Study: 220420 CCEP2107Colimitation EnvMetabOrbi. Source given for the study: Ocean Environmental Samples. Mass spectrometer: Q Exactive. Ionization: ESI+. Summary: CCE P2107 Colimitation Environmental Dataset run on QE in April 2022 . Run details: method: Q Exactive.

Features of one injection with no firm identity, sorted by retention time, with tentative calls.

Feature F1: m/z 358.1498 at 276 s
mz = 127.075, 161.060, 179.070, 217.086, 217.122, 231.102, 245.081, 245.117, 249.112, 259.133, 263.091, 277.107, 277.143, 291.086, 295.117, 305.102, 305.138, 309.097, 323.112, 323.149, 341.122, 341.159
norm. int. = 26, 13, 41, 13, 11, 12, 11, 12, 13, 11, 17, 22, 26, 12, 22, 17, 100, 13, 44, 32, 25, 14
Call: Likely formula C16H20O8 ([M+NH4]+, ion C16H24NO8+).
Assigned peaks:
127.075: C7H11O2+
161.060: C10H9O2+
179.070: C10H11O3+
217.086: C13H13O3+
217.122: C14H17O2+
231.102: C14H15O3+
245.081: C14H13O4+
245.117: C15H17O3+
249.112: C14H17O4+
263.091: C14H15O5+ loss of C2H9NO3
277.107: C15H17O5+ loss of CH7NO3
291.086: C15H15O6+ loss of CH9NO2
295.117: C15H19O6+ loss of CH5NO2
305.102: C16H17O6+ loss of 2 H2O + NH3
309.097: C15H17O7+ loss of CH7NO
323.112: C16H19O7+ loss of H2O + NH3
341.122: C16H21O8+ loss of NH3

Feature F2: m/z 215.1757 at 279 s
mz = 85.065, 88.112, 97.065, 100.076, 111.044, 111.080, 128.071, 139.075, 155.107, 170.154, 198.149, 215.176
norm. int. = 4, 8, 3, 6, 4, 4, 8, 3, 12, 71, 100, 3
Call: [M+H]+ of C11H22N2O2; best candidate, uncertain: N'-pentylhexanediamide, CCCCCNC(=O)CCCCC(N)=O.
Chance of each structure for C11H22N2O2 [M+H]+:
N'-pentylhexanediamide, CCCCCNC(=O)CCCCC(N)=O, p=0.53
N'-(3-methylbutyl)hexanediamide, CC(C)CCNC(=O)CCCCC(N)=O, p=0.09
none of these, p=0.38
Assigned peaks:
88.112: C5H14N+
100.076: C5H10NO+
111.044: C6H7O2+
111.080: C7H11O+
128.071: C6H10NO2+ loss of C5H13N
155.107: C9H15O2+ loss of C2H8N2
170.154: C10H20NO+ loss of CH3NO
198.149: C11H20NO2+ loss of NH3
215.176: C11H23N2O2+ precursor

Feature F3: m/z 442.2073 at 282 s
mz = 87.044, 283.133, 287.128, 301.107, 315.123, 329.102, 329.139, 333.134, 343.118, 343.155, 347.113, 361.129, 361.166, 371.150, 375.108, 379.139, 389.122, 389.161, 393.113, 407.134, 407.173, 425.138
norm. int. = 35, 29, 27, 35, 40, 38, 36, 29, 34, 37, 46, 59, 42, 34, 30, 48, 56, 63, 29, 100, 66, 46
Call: Likely formula C21H28O9 ([M+NH4]+, ion C21H32NO9+).
Assigned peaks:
87.044: C4H7O2+
283.133: C18H19O3+
315.123: C18H19O5+
329.102: C18H17O6+
329.139: C19H21O5+
333.134: C18H21O6+
343.118: C19H19O6+ loss of C2H13NO3
343.155: C20H23O5+ loss of CH9NO4
347.113: C18H19O7+ loss of C3H13NO2
361.129: C19H21O7+ loss of C2H11NO2
361.166: C20H25O6+ loss of CH7NO3
371.150: C21H23O6+ loss of H9NO3
379.139: C19H23O8+ loss of C2H9NO

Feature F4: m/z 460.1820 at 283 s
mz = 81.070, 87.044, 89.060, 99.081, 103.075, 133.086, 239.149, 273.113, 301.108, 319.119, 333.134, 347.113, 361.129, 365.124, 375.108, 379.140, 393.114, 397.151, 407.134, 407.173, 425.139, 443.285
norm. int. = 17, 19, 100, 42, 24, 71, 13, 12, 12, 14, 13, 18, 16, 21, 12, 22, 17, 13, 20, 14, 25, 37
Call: Likely formula C20H26O11 ([M+NH4]+, ion C20H30NO11+).
Assigned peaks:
81.070: C6H9+
87.044: C4H7O2+
89.060: C4H9O2+
99.081: C6H11O+
103.075: C5H11O2+
133.086: C6H13O3+
239.149: C10H23O6+
301.108: C17H17O5+
319.119: C17H19O6+
333.134: C18H21O6+
347.113: C18H19O7+
361.129: C19H21O7+ loss of CH9NO4
365.124: C18H21O8+ loss of C2H9NO3
375.108: C19H19O8+ loss of CH11NO3
379.140: C19H23O8+ loss of CH7NO3
407.134: C20H23O9+ loss of 2 H2O + NH3

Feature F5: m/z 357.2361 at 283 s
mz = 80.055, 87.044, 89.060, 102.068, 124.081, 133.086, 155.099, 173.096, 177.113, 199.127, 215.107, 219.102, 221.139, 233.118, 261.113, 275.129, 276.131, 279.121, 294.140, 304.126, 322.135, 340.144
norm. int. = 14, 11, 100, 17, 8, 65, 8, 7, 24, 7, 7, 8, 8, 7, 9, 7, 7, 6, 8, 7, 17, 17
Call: Fragments with one fitting formula: 133.086 C6H13O3+, 89.060 C4H9O2+, 87.044 C4H7O2+.

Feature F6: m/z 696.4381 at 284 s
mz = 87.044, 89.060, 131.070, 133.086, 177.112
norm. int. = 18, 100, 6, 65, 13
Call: Likely HO-PEG15-OH, OCCOCCOCCOCCOCCOCCOCCOCCOCCOCCOCCOCCOCCOCCOCCO (C30H62O16, [M+NH4]+).
Chance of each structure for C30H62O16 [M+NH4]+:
HO-PEG15-OH, OCCOCCOCCOCCOCCOCCOCCOCCOCCOCCOCCOCCOCCOCCOCCO, p=0.89
none of these, p=0.11
Assigned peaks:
87.044: C4H7O2+
89.060: C4H9O2+ (*CCOCCO)
131.070: C6H11O3+
133.086: C6H13O3+ (*CCOCCOCCO)
177.112: C8H17O4+ (*CCOCCOCCOCCO)

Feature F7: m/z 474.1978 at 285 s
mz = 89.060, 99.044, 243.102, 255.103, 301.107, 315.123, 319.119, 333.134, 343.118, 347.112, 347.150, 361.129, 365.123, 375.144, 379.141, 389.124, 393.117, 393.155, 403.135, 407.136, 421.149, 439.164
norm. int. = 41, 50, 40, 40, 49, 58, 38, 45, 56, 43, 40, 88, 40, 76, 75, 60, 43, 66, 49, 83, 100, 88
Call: Likely formula C21H28O11 ([M+NH4]+, ion C21H32NO11+).
Assigned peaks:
89.060: C4H9O2+
99.044: C5H7O2+
243.102: C15H15O3+
315.123: C18H19O5+
333.134: C18H21O6+
343.118: C19H19O6+
347.112: C18H19O7+
347.150: C19H23O6+
361.129: C19H21O7+
365.123: C18H21O8+
375.144: C20H23O7+ loss of CH9NO4
389.124: C20H21O8+ loss of CH11NO3
393.155: C20H25O8+ loss of CH7NO3
421.149: C21H25O9+ loss of 2 H2O + NH3

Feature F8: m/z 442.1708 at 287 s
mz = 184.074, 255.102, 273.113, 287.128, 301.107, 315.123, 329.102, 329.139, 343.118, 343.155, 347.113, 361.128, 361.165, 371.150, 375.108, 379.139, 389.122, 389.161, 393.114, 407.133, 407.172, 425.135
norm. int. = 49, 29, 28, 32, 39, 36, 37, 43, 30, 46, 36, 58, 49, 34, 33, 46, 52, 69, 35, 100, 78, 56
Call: Neutral losses: H2O + NH3 to 407.133.

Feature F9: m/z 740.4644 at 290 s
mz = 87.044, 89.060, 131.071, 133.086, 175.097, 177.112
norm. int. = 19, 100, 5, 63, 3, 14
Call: Likely HO-PEG16-OH, OCCOCCOCCOCCOCCOCCOCCOCCOCCOCCOCCOCCOCCOCCOCCOCCO (C32H66O17, [M+NH4]+).
Chance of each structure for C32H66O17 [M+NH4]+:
HO-PEG16-OH, OCCOCCOCCOCCOCCOCCOCCOCCOCCOCCOCCOCCOCCOCCOCCOCCO, p=0.84
none of these, p=0.16
Assigned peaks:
87.044: C4H7O2+
89.060: C4H9O2+ (*CCOCCO)
131.071: C6H11O3+
133.086: C6H13O3+ (*CCOCCOCCO)
177.112: C8H17O4+ (*CCOCCOCCOCCO)

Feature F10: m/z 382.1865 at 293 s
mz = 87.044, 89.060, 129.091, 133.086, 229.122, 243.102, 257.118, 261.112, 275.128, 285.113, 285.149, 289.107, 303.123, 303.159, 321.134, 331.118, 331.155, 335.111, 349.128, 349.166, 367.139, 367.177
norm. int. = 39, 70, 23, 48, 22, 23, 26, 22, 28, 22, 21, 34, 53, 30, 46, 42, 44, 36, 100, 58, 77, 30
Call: Best ion formula, uncertain: C19H28NO7+.
Assigned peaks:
87.044: C4H7O2+
89.060: C4H9O2+
129.091: C7H13O2+
133.086: C6H13O3+
229.122: C15H17O2+
257.118: C16H17O3+
261.112: C15H17O4+
275.128: C16H19O4+
285.113: C17H17O4+ loss of C2H11NO3
285.149: C18H21O3+ loss of CH7NO4
289.107: C16H17O5+ loss of C3H11NO2
303.123: C17H19O5+ loss of C2H9NO2
303.159: C18H23O4+ loss of CH5NO3
321.134: C17H21O6+ loss of C2H7NO

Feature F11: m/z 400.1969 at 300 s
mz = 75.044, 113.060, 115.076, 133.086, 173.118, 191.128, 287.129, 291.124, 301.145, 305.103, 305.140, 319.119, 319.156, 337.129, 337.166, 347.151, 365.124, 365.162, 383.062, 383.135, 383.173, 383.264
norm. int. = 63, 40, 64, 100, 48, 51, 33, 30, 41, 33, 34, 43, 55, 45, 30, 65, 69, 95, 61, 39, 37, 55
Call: Likely formula C19H26O8 ([M+NH4]+, ion C19H30NO8+).

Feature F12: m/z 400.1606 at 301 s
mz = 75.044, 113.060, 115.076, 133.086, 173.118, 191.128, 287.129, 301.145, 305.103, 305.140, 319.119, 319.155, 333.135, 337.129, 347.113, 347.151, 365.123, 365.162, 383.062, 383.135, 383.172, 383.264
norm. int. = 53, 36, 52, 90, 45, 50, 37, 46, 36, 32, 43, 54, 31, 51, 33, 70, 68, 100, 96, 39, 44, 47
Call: Likely formula C18H22O9 ([M+NH4]+, ion C18H26NO9+).
Assigned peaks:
75.044: C3H7O2+
113.060: C6H9O2+
115.076: C6H11O2+
133.086: C6H13O3+
173.118: C9H17O3+
191.128: C9H19O4+
287.129: C17H19O4+
305.140: C17H21O5+ loss of CH5NO4
319.119: C17H19O6+ loss of CH7NO3
337.129: C17H21O7+ loss of CH5NO2
347.113: C18H19O7+ loss of 2 H2O + NH3
365.123: C18H21O8+ loss of H2O + NH3
383.135: C18H23O9+ loss of NH3

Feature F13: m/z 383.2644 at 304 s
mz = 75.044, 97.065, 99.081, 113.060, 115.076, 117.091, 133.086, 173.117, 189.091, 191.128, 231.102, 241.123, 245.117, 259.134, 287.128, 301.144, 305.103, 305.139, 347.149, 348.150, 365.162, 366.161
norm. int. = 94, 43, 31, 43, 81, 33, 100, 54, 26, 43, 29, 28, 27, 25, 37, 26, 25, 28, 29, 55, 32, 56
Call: Likely formula C18H38O8 ([M+H]+, ion C18H39O8+).
Assigned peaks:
75.044: C3H7O2+
97.065: C6H9O+
99.081: C6H11O+
113.060: C6H9O2+
115.076: C6H11O2+
117.091: C6H13O2+
133.086: C6H13O3+
173.117: C9H17O3+
189.091: C12H13O2+
191.128: C9H19O4+

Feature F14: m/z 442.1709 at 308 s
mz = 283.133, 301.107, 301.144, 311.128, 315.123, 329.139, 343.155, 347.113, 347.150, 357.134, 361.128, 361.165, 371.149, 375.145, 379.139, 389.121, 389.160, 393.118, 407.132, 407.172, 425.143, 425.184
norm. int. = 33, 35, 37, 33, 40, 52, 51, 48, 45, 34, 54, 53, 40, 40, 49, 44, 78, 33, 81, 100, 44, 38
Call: Likely formula C20H24O10 ([M+NH4]+, ion C20H28NO10+).
Assigned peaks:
283.133: C18H19O3+
301.107: C17H17O5+
301.144: C18H21O4+
311.128: C19H19O4+
315.123: C18H19O5+
329.139: C19H21O5+
347.113: C18H19O7+ loss of C2H9NO3
347.150: C19H23O6+ loss of CH5NO4
361.128: C19H21O7+ loss of CH7NO3
379.139: C19H23O8+ loss of CH5NO2
393.118: C19H21O9+ loss of CH7NO

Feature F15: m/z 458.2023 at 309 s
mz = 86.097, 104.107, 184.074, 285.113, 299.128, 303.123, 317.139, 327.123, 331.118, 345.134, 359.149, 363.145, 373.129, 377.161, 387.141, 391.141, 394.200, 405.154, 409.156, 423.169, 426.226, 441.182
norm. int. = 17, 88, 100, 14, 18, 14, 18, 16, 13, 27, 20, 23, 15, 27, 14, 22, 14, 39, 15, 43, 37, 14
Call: Fragments with one fitting formula: 104.107 C5H14NO+, 86.097 C5H12N+.

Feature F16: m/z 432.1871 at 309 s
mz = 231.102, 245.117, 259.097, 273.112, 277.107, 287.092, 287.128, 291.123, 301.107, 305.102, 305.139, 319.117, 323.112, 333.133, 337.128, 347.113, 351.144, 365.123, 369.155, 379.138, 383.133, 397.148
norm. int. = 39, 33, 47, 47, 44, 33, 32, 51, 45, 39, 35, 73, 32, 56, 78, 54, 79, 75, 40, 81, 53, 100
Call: Likely formula C19H26O10 ([M+NH4]+, ion C19H30NO10+).
Assigned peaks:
231.102: C14H15O3+
273.112: C16H17O4+
287.092: C16H15O5+
287.128: C17H19O4+
291.123: C16H19O5+
301.107: C17H17O5+
305.102: C16H17O6+
305.139: C17H21O5+
319.117: C17H19O6+
323.112: C16H19O7+
333.133: C18H21O6+ loss of CH9NO4
337.128: C17H21O7+ loss of C2H9NO3
347.113: C18H19O7+ loss of CH11NO3
351.144: C18H23O7+ loss of CH7NO3
365.123: C18H21O8+ loss of CH9NO2
369.155: C18H25O8+ loss of CH5NO2
379.138: C19H23O8+ loss of 2 H2O + NH3
383.133: C18H23O9+ loss of CH7NO

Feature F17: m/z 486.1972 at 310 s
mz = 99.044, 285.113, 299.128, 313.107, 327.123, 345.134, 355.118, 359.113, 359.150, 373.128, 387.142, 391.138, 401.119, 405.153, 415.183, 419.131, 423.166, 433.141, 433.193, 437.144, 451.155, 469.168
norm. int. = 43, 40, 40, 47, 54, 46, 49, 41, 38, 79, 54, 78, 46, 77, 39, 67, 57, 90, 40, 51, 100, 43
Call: Ion formula C22H32NO11+; adduct and structure open.
Assigned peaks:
99.044: C5H7O2+
327.123: C19H19O5+
345.134: C19H21O6+
355.118: C20H19O6+
359.113: C19H19O7+
359.150: C20H23O6+
373.128: C20H21O7+
415.183: C19H29NO9+•
423.166: C21H27O9+ loss of CH5NO2
437.144: C21H25O10+ loss of CH7NO

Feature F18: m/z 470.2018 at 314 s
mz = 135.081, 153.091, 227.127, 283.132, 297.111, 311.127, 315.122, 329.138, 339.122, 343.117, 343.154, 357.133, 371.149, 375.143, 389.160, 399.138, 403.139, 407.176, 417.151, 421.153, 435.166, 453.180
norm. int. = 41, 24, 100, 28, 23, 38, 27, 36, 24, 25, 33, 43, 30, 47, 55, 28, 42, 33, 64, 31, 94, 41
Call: Fragments with one fitting formula: 153.091 C9H13O2+, 135.081 C9H11O+.

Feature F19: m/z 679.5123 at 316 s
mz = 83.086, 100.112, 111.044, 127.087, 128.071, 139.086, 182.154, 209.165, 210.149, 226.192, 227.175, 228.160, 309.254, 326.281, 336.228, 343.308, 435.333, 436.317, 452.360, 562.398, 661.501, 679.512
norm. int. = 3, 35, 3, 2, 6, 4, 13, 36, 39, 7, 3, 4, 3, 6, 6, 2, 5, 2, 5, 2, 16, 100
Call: [M+H]+ of C36H66N6O6; a weak lead is O=C1CCCCC(=O)NCCCCCCNC(=O)CCCCC(=O)NCCCCCCNC(=O)CCCCC(=O)NCCCCCCN1 or something close to it.
Chance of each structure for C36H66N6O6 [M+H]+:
O=C1CCCCC(=O)NCCCCCCNC(=O)CCCCC(=O)NCCCCCCNC(=O)CCCCC(=O)NCCCCCCN1, p=0.35
none of these, p=0.65
Assigned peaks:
83.086: C6H11+
100.112: C6H14N+
111.044: C6H7O2+
127.087: C6H11N2O+
128.071: C6H10NO2+
139.086: C7H11N2O+
182.154: C11H20NO+
209.165: C12H21N2O+
210.149: C12H20NO2+
226.192: C12H24N3O+
227.175: C12H23N2O2+
228.160: C12H22NO3+
309.254: C18H33N2O2+
326.281: C18H36N3O2+
435.333: C24H43N4O3+
436.317: C24H42N3O4+
452.360: C24H46N5O3+
562.398: C30H52N5O5+
661.501: C36H65N6O5+ loss of H2O
679.512: C36H67N6O6+ precursor

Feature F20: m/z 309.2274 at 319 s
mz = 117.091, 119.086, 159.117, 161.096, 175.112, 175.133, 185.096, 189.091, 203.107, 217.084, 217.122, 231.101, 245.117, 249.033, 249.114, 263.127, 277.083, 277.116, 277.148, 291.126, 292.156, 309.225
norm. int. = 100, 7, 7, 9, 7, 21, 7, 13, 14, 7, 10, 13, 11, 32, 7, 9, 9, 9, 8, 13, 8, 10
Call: [M+H]+ of C15H32O6; a weak lead is PPG (5), CC(O)COC(C)COC(C)COC(C)COC(C)CO or something close to it.
Assigned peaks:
117.091: C6H13O2+
119.086: C9H11+
159.117: C12H15+
161.096: C11H13O+
175.133: C9H19O3+
309.225: C15H33O6+ precursor

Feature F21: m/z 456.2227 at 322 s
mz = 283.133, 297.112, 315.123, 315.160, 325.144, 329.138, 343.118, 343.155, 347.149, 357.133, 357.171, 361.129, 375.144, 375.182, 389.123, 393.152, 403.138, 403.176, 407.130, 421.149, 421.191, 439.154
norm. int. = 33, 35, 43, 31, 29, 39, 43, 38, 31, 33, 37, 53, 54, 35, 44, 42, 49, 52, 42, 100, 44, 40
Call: Likely formula C22H30O9 ([M+NH4]+, ion C22H34NO9+).

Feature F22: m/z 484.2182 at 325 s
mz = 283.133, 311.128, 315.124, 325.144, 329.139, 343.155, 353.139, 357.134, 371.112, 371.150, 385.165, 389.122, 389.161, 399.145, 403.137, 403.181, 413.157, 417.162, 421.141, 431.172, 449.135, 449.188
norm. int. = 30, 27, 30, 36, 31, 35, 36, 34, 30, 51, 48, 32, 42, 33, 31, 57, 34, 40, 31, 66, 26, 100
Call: Ion formula C23H34NO10+; adduct and structure open.
